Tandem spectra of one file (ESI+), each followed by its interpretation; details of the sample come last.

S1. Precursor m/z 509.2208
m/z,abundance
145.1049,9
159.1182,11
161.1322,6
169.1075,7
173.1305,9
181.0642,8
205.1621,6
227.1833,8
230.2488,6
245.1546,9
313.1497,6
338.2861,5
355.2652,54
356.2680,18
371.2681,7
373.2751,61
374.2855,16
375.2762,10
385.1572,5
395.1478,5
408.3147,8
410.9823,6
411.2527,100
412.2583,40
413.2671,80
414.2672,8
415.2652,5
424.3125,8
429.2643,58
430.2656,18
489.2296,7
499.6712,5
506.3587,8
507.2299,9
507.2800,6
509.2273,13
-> Losses from the precursor: SO3 to 429.2643. Tentative composition C24H38NaO8S+. Eluted at 4.7 min.
Ranked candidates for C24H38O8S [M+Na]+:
CC(CCC(=O)O)C1CCC2C3C(OS(=O)(=O)O)CC4CC(=O)CCC4(C)C3CC(O)C12C (35%)
something else (65%)

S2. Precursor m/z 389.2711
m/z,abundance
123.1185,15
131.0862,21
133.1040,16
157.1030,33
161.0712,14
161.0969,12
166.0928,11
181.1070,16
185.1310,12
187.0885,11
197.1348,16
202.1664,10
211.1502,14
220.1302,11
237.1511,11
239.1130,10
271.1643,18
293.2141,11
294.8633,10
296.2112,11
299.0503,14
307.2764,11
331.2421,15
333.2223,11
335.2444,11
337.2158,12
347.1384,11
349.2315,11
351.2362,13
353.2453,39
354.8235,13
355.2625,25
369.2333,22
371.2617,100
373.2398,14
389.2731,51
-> Losses from the precursor: H2O to 371.2617. Tentative composition C24H37O4+. Eluted at 4.5 min.

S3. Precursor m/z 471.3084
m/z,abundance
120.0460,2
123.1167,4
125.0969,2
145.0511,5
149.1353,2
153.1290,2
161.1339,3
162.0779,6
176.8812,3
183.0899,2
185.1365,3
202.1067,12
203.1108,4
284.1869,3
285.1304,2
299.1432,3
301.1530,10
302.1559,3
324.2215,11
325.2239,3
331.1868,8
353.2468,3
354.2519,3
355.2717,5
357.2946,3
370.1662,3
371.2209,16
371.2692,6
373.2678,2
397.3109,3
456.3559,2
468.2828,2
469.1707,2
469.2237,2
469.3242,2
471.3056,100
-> Losses from the precursor: C2H2O3 to 397.3109. By mass alone: 153.1290 C10H17O+. Eluted at 4.7 min.

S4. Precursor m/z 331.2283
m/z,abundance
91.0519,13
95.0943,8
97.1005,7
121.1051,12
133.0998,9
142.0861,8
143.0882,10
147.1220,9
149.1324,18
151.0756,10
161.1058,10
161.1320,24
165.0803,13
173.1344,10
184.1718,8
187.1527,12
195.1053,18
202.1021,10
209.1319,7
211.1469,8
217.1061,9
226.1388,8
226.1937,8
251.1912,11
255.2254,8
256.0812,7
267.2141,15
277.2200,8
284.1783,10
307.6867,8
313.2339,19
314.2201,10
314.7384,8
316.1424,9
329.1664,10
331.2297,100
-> Losses from the precursor: CH2O2 + H2O to 267.2141. Ion formula C21H31O3+; adduct and structure open. A better scan would help confirm this. Eluted at 4.6 min.

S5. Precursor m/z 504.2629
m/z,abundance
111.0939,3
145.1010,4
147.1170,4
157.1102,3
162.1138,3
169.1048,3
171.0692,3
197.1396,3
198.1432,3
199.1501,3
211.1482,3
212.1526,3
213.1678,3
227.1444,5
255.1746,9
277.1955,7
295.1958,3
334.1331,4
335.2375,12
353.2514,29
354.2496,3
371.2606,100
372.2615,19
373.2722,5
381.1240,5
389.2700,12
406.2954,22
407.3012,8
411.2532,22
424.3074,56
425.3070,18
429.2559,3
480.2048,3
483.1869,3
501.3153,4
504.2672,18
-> Losses from the precursor: SO3 to 424.3074. Tentative composition C24H42NO8S+. A better scan would help confirm this. Eluted at 4.6 min.

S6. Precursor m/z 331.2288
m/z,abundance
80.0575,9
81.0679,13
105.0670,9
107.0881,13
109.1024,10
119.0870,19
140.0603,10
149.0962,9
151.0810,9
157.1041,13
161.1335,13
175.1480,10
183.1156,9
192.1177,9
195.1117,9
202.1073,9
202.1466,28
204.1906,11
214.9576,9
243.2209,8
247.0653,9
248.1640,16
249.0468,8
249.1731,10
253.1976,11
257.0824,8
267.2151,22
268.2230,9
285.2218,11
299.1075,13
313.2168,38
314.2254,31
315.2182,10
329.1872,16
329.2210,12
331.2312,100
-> Losses from the precursor: H2O to 313.2168, CH2O2 to 285.2218, CH2O2 + H2O to 267.2151. By mass alone: 109.1024 C8H13+. Eluted at 4.5 min.

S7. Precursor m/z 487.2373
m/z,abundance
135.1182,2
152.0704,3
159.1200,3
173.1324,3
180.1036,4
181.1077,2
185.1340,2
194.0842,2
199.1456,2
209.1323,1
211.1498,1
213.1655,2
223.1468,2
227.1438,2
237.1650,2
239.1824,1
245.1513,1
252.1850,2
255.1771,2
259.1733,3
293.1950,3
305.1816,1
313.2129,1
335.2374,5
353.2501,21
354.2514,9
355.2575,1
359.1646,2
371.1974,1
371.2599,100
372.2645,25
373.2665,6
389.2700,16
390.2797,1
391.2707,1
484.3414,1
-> Likely formula C24H38O8S ([M+H]+, ion C24H39O8S+). Eluted at 4.6 min.
Ranked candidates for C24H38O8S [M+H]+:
CC(CCC(=O)O)C1CCC2C3C(OS(=O)(=O)O)CC4CC(=O)CCC4(C)C3CC(O)C12C (32%)
CC(CCC(=O)O)C1CCC2C3C(O)CC4CC(=O)CCC4(C)C3CC(OS(=O)(=O)O)C12C (in silico) (4%)
CC(CCC(=O)O)C1CCC2C3C(O)C=C4CC(OS(=O)(=O)O)CCC4(C)C3CC(O)C12C (in silico) (3%)
something else (61%)

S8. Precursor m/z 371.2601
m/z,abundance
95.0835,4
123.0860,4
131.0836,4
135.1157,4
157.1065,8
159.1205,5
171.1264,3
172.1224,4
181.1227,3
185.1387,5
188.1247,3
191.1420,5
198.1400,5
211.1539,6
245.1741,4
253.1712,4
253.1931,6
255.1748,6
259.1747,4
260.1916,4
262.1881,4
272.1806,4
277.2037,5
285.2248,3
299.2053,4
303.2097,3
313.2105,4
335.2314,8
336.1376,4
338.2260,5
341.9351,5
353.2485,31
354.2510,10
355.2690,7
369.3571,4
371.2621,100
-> Losses from the precursor: H2O to 353.2485. Ion formula C24H35O3+; adduct and structure open. A better scan would help confirm this. Eluted at 4.6 min.

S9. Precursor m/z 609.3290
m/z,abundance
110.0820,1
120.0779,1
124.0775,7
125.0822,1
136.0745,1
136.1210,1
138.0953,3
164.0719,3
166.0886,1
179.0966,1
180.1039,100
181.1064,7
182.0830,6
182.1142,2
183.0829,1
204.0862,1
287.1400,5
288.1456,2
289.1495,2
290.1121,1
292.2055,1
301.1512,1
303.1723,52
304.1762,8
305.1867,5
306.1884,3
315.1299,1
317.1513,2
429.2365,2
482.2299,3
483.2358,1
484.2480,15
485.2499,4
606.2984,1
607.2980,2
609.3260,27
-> Likely formula C33H44N4O7 ([M+H]+, ion C33H45N4O7+). Some main peaks are unassigned, so the spectrum may be mixed. Eluted at 4.7 min.

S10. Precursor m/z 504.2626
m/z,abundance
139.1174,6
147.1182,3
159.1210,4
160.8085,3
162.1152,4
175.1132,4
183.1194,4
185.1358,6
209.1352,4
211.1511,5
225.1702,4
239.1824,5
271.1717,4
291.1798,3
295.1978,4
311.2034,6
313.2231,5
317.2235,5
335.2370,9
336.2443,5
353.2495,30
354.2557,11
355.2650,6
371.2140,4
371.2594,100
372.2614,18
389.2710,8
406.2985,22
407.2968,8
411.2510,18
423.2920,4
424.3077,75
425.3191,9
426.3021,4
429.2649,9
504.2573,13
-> Losses from the precursor: SO3 to 424.3077. Tentative composition C24H42NO8S+. A better scan would help confirm this. Eluted at 4.6 min.

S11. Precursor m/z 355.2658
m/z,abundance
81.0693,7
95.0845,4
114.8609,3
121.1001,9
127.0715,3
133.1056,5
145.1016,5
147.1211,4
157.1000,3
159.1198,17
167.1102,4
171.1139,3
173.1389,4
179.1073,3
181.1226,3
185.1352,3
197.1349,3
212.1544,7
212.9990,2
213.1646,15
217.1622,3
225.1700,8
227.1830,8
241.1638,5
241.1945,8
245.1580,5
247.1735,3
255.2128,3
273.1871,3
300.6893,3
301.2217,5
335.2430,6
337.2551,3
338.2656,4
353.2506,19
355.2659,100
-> Losses from the precursor: H2O to 337.2551. Ion formula C24H35O2+; adduct and structure open. A better scan would help confirm this. Eluted at 4.7 min.

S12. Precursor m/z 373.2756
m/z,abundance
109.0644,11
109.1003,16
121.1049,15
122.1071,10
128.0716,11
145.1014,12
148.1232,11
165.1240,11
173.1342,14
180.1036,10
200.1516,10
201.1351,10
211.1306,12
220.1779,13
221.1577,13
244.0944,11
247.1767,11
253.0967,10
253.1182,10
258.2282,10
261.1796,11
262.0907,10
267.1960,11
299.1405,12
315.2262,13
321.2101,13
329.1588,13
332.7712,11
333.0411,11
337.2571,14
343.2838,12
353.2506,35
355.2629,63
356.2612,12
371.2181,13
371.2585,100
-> Losses from the precursor: H2O to 355.2629, 2 H2O to 337.2571. By mass alone: 145.1014 C11H13+. Eluted at 4.6 min.

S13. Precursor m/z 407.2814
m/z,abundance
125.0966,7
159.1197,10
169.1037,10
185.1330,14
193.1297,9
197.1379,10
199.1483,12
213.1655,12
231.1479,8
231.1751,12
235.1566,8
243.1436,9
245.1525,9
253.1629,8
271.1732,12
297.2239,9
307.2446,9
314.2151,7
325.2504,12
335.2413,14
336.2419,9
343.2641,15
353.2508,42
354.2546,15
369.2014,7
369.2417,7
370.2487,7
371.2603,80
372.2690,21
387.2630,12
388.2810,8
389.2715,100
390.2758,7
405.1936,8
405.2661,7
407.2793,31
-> Losses from the precursor: H2O to 389.2715, 2 H2O to 371.2603, 3 H2O to 353.2508, CH2O2 + H2O to 343.2641. Fragment formulas: 389.2715 C24H37O4+, 371.2603 C24H35O3+, 353.2508 C24H33O2+, 343.2641 C23H35O2+. [M+H]+ of C24H38O5; probably 3-alpha-7-beta-12-keto, CC(CCC(=O)O)C1CCC2C3C(O)CC4CC(O)CCC4(C)C3CC(=O)C12C or a near isomer. Likely class: Steroids and steroid derivatives. Eluted at 4.6 min.
Ranked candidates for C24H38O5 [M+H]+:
3-alpha-7-beta-12-keto, CC(CCC(=O)O)C1CCC2C3C(O)CC4CC(O)CCC4(C)C3CC(=O)C12C (19%)
CC(CCC(=O)O)C1CCC2C3C(=O)CC4CC(O)CCC4(C)C3C(O)CC12C (9%)
3alpha,12beta-Dihydroxy-11-oxo-5beta-cholan-24-oic Acid, CC(CCC(=O)O)C1CCC2C3CCC4CC(O)CCC4(C)C3C(=O)C(O)C12C (8%)
CC(CCC(=O)O)C1CC(=O)C2C3CCC4CC(O)CCC4(C)C3CC(O)C12C (3%)
something else (61%)

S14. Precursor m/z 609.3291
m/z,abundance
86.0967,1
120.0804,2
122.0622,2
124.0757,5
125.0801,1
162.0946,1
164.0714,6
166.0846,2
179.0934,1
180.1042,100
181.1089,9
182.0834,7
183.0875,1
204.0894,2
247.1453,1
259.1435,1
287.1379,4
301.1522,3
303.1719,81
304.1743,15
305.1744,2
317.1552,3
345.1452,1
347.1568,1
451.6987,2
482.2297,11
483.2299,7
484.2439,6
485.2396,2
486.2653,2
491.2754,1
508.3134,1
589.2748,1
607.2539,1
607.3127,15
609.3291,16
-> Likely formula C33H44N4O7 ([M+H]+, ion C33H45N4O7+). Eluted at 4.6 min.

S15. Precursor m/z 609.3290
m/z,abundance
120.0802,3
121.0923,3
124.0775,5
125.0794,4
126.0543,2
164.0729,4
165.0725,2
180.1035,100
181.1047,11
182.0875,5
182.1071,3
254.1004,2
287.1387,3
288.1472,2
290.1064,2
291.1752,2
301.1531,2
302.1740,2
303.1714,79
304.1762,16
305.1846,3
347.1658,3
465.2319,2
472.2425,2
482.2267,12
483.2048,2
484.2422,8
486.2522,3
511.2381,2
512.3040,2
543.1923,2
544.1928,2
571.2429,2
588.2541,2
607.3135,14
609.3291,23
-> Likely formula C33H44N4O7 ([M+H]+, ion C33H45N4O7+). Eluted at 4.6 min.
Ranked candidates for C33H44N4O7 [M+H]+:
CCC1=C(C)C(Cc2[nH]c(Cc3[nH]c(CC4NC(=O)C(C)=C4CCO)c(C)c3CCC(=O)O)c(CCC(=O)O)c2C)NC1=O (30%)
CC=C1C(=O)NC(Cc2[nH]c(Cc3[nH]c(=CC4NC(=O)C(C)C4CC)c(=CO)c3CCC(=O)O)c(CCC(=O)O)c2C)C1C (4%)
CCC1C(=O)NC(Cc2[nH]c(Cc3[nH]c(C=C4NC(=O)C(C)C4CC)c(C)c3CCC(=O)O)c(CCC(=O)O)c2C)C1=CO (4%)
something else (62%)

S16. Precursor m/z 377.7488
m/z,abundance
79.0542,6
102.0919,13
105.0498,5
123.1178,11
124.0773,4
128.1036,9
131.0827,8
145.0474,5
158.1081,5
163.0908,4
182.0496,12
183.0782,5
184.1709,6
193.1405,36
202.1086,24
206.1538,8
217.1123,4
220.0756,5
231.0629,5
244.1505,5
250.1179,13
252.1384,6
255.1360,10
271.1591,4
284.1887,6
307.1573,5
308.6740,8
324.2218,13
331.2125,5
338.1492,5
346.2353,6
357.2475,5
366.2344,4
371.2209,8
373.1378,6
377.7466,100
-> By mass alone: 124.0773 C7H10NO+, 123.1178 C9H15+. Eluted at 4.6 min.

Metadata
Source: Mus musculus
Instrument: maXis
Health: NASH, HCC, CD8KO
Strain: C57Bl/6
Genotype: Cd8a knockout
Time: 11 months
Antibiotics: none
Method: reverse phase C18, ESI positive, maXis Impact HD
Treatment: high-fat diet
Extract: ethanol-water (9:1)
Material: feces
Dataset: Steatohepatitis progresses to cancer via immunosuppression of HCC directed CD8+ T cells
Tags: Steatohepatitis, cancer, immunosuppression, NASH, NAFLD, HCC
